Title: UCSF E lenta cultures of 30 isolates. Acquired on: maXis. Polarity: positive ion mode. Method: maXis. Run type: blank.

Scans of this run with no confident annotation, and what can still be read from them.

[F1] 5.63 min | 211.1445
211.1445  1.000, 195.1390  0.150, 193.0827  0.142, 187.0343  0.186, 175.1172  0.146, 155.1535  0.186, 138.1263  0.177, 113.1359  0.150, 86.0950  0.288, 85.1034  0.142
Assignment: Ion formula probably C11H19N2O2+. This scan alone may not settle the call.

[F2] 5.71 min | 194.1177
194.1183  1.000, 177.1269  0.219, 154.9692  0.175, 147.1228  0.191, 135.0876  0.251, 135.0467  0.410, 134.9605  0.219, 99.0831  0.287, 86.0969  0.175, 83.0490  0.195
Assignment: Ion formula probably C11H16NO2+. Some main peaks are unassigned, so the spectrum may be mixed.

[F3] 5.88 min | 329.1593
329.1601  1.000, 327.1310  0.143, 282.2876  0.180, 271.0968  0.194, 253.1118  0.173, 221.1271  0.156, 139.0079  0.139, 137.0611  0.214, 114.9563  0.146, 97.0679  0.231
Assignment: Unassigned.

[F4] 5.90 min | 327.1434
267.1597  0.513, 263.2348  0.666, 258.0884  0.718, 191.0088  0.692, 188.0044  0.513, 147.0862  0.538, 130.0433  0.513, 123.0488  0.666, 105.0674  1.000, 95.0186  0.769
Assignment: Not annotated.

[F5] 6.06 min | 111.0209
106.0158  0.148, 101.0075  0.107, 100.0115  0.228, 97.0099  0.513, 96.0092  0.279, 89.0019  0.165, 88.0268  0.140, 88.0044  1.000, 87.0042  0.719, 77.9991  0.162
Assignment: Small ions: 96.0092 C4H2NO2+.

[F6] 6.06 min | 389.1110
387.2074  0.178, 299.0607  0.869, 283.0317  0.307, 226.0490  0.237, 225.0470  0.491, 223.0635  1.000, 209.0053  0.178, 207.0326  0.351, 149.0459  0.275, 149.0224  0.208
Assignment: Ion formula probably C20H16F3N2O3+. Confidence 0.69.

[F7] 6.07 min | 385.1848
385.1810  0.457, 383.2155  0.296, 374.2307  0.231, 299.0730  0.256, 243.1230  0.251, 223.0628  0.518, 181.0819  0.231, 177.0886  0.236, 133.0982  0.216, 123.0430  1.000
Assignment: Reads as siloxane background ion. This scan alone may not settle the call. Confidence 0.93.

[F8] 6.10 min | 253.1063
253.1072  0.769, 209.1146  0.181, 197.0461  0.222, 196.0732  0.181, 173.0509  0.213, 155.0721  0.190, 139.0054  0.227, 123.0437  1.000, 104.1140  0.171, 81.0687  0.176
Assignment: No annotation.
